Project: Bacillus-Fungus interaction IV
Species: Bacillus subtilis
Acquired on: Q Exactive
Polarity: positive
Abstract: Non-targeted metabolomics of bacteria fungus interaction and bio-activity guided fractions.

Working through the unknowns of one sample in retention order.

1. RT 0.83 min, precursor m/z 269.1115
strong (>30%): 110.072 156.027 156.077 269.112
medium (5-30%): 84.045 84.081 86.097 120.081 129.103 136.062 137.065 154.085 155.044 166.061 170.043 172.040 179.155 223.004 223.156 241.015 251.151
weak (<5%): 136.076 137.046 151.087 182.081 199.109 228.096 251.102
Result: C10H18N2NaO5+; most likely C10H18N2O5 as [M+Na]+. No structure assigned.

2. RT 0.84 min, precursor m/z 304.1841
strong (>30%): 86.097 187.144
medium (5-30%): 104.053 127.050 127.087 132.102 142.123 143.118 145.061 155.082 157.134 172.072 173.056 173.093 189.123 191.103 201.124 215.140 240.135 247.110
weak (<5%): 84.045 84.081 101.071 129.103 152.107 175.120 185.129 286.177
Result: Small ions: 86.097 C5H12N+. Commonly read as 86.097 (leucine or isoleucine immonium), though other structures fit.

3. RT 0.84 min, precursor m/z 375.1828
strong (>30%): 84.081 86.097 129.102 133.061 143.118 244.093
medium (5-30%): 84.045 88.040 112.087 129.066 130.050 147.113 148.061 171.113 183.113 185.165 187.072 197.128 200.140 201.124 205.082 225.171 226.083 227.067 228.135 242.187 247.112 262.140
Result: Small ions: 147.113 C6H15N2O2+, 130.050 C5H8NO3+, 129.066 C5H9N2O2+, 88.040 C3H6NO2+, 86.097 C5H12N+, 84.081 C5H10N+, 84.045 C4H6NO+. Commonly read as 86.097 (leucine or isoleucine immonium), 84.081 (lysine or pipecolate immonium), 84.045 (glutamate or glutamine fragment), though other structures fit.

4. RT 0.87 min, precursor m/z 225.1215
strong (>30%): 225.122 [C9H18N2NaO3+ precursor]
medium (5-30%): 84.081 [C5H10N+] 86.097 [C5H12N+] 112.037 [C3H7NNaO2+] 129.102 [C6H13N2O+] 154.084 [C6H13NNaO2+]
weak (<5%): 84.044 [C4H6NO+] 85.084 108.078 [C5H11NNa+] 110.072 112.075 [C6H10NO+] 120.081 [C8H10N+] 121.084 122.088 130.086 [C6H12NO2+] 135.044 136.076 [C8H10NO+] 141.102 [C7H13N2O+] 146.811 156.077 164.108 165.054 175.119 197.128 197.165 202.040 207.114 220.049
Result: C9H18N2NaO3+; most likely C9H18N2O3 as [M+Na]+. No structure assigned. Class: Carboxylic acids and derivatives. (p = 0.83).
Chance of each structure for C9H18N2O3 [M+Na]+: Ala-Leu, CC(C)CC(NC(=O)C(C)N)C(=O)O (23%); Leu-ala, CC(C)CC(N)C(=O)NC(C)C(=O)O (11%); Ala-Ile, CCC(C)C(NC(=O)C(C)N)C(=O)O (9%); H-ile-ala-oh, CCC(C)C(N)C(=O)NC(C)C(=O)O (8%); something else (49%)

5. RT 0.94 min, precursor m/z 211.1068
strong (>30%): 84.081 [C5H10N+] 105.034 [C7H5O+] 149.060 211.105 [C8H16N2NaO3+ precursor]
medium (5-30%): 84.045 [C4H6NO+] 85.040 [C3H5N2O+] 86.097 [C5H12N+] 88.040 [C3H6NO2+] 98.022 [C2H5NNaO2+] 105.040 110.071 113.035 [C4H5N2O2+] 113.107 [C6H13N2+] 116.071 [C5H10NO2+] 119.050 [C8H7O+] 120.081 [C8H10N+] 129.102 [C6H13N2O+] 130.087 [C6H12NO2+] 141.102 [C7H13N2O+] 147.092 165.112 169.097 [C8H13N2O2+] 183.114 193.105
weak (<5%): 95.049 [C6H7O+] 103.871 104.053 205.928
Result: Tentative composition C8H16N2NaO3+. (p = 0.66)

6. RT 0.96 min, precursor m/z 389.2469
strong (>30%): 84.081 [C5H10N+] 86.097 [C5H12N+] 129.102 [C6H13N2O+]
medium (5-30%): 130.086 [C6H12NO2+] 143.118 [C7H15N2O+] 147.113 [C6H15N2O2+] 148.061 [C5H10NO4+] 157.134 [C8H17N2O+] 171.113 [C8H15N2O2+] 185.129 [C9H17N2O2+] 185.166 [C10H21N2O+] 197.129 [C10H17N2O2+] 201.123 [C9H17N2O3+] 205.083 215.139 [C10H19N2O3+] 242.186 247.111 276.155 371.230 389.247 [C22H33N2O4+ precursor]
weak (<5%): 129.066 147.077 159.076 175.120 187.108 196.145 219.099 233.114
Result: Tentative composition C22H33N2O4+. (p = 0.73)

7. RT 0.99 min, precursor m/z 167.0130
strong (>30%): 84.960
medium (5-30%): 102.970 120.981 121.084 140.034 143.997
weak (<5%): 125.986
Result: Reads as calcium adduct ion (CaC5H7N2O2+). (p = 0.86)

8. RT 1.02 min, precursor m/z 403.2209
strong (>30%): 86.097 [C5H12N+] 185.165 [C10H21N2O+]
medium (5-30%): 115.087 [C5H11N2O+] 116.071 [C5H10NO2+] 129.103 [C6H13N2O+] 143.118 [C7H15N2O+] 148.061 [C5H10NO4+] 157.097 [C7H13N2O2+] 157.134 [C8H17N2O+] 162.076 [C6H12NO4+] 171.112 [C8H15N2O2+] 173.093 [C7H13N2O3+] 175.120 [C6H15N4O2+] 185.129 [C9H17N2O2+] 187.108 [C8H15N2O3+] 199.180 203.103 [C8H15N2O4+] 211.144 [C11H19N2O2+] 213.161 [C11H21N2O2+] 215.140 [C10H19N2O3+] 217.119 [C9H17N2O4+] 219.098 [C8H15N2O5+] 227.178 233.113 [C9H17N2O5+] 247.129 [C10H19N2O5+] 253.166 256.166 [C12H22N3O3+] 288.202
Result: C17H31N4O7+; most likely C17H30N4O7 as [M+H]+. No structure assigned. Class: Polypeptides. A better scan would help confirm this. (p = 0.87)

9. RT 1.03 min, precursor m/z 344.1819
strong (>30%): 231.098 [C9H15N2O5+]
medium (5-30%): 86.097 [C5H12N+] 116.071 [C5H10NO2+] 183.150 [C10H19N2O+] 211.144 [C11H19N2O2+] 344.182 [C15H26N3O6+ precursor]
weak (<5%): 201.123
Result: Tentatively Ile-Pro-Asp, CCC(C)C(N)C(=O)N1CCCC1C(=O)NC(CC(=O)O)C(=O)O or a related isomer (C15H25N3O6, [M+H]+). (p = 0.52).
Chance of each structure for C15H25N3O6 [M+H]+: Ile-Pro-Asp, CCC(C)C(N)C(=O)N1CCCC1C(=O)NC(CC(=O)O)C(=O)O (16%); Leu-Pro-Asp, CC(C)CC(N)C(=O)N1CCCC1C(=O)NC(CC(=O)O)C(=O)O (14%); something else (70%)

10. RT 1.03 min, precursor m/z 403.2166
strong (>30%): 86.097 [C5H12N+] 185.165 [C10H21N2O+]
medium (5-30%): 84.081 [C5H10N+] 116.071 [C5H10NO2+] 129.103 [C6H13N2O+] 143.118 [C7H15N2O+] 148.061 [C5H10NO4+] 157.098 [C7H13N2O2+] 157.134 [C8H17N2O+] 162.077 [C6H12NO4+] 171.113 [C8H15N2O2+] 171.149 [C9H19N2O+] 173.093 [C7H13N2O3+] 175.120 [C6H15N4O2+] 185.092 [C8H13N2O3+] 185.128 [C9H17N2O2+] 199.181 [C11H23N2O+] 201.087 [C8H13N2O4+] 203.103 [C8H15N2O4+] 211.145 [C11H19N2O2+] 213.160 [C11H21N2O2+] 215.139 [C10H19N2O3+] 217.119 [C9H17N2O4+] 219.098 [C8H15N2O5+] 227.176 [C12H23N2O2+] 233.114 [C9H17N2O5+] 247.130 [C10H19N2O5+] 288.203
Result: C17H31N4O7+; most likely C17H30N4O7 as [M+H]+. No structure assigned. (p = 0.90).
Chance of each structure for C17H30N4O7 [M+H]+: CC(C)CC(N)C(=O)NC(C)C(=O)NC(C)C(=O)NC(CCC(=O)O)C(=O)O (in silico) (6%); CC(C)CC(NC(=O)C(C)N)C(=O)NC(C)C(=O)NC(CCC(=O)O)C(=O)O (5%); CCC(C)C(N)C(=O)NC(C)C(=O)NC(C)C(=O)NC(CCC(=O)O)C(=O)O (in silico) (3%); something else (86%)

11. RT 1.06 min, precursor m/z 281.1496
strong (>30%): 104.053 136.076 [C8H10NO+]
medium (5-30%): 84.081 [C5H10N+] 86.097 [C5H12N+] 105.070 [C8H9+] 119.049 [C8H7O+] 120.081 [C8H10N+] 129.102 [C6H13N2O+] 150.058 165.055 [C9H9O3+] 182.081 [C9H12NO3+] 281.149 [C14H21N2O4+ precursor]
weak (<5%): 91.055 122.097 [C8H12N+] 217.058 235.069 235.144 [C13H19N2O2+]
Result: C14H21N2O4+; most likely C14H20N2O4 as [M+H]+. No structure assigned. Class: Carboxylic acids and derivatives. A better scan would help confirm this. (p = 0.84).
Chance of each structure for C14H20N2O4 [M+H]+: Val-Tyr, CC(C)C(N)C(=O)NC(Cc1ccc(O)cc1)C(=O)O (11%); 2-(5-aminopentanoylamino)-3-(4-hydroxyphenyl)propanoic acid, NCCCCC(=O)NC(Cc1ccc(O)cc1)C(=O)O (7%); Tyrosyl-Valine, CC(C)C(NC(=O)C(N)Cc1ccc(O)cc1)C(=O)O (5%); something else (77%)

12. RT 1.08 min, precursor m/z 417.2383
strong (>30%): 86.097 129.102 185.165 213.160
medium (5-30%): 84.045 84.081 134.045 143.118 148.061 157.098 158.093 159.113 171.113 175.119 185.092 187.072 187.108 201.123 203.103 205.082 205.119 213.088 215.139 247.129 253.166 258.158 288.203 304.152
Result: Small ions: 159.113 C7H15N2O2+, 157.098 C7H13N2O2+, 86.097 C5H12N+, 84.081 C5H10N+, 84.045 C4H6NO+. Commonly read as 86.097 (leucine or isoleucine immonium), 84.081 (lysine or pipecolate immonium), though other structures fit. Tentative formulas, best first: C23H33N2O5+ (93% of fragment height).

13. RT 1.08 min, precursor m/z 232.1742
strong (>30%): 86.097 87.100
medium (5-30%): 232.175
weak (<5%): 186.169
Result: Tentatively H-Ile-Val-OH, CCC(C)C(N)C(=O)NC(C(=O)O)C(C)C or a related isomer (C11H22N2O3, [M+H]+). Class: Carboxylic acids and derivatives. The selected precursor is its M+1 isotope peak. (p = 0.54)

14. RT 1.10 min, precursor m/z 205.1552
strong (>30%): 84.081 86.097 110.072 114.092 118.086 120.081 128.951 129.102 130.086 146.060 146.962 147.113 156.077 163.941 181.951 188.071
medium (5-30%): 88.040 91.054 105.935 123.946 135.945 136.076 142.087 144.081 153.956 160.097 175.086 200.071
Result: Tentative composition C9H21N2O3+.

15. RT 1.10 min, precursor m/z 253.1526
strong (>30%): 120.081 [C8H10N+] 166.087 [C9H12NO2+] 253.153 [C11H22N2NaO3+ precursor]
medium (5-30%): 84.045 [C4H6NO+] 84.081 [C5H10N+] 86.097 [C5H12N+] 110.072 129.103 [C6H13N2O+] 140.068 [C5H11NNaO2+] 154.084 [C6H13NNaO2+] 162.091 [C10H12NO+] 207.113 235.106
weak (<5%): 88.039 130.050 154.048 156.077
Result: Tentative composition C11H22N2NaO3+. Class: Carboxylic acids and derivatives. (p = 0.72)
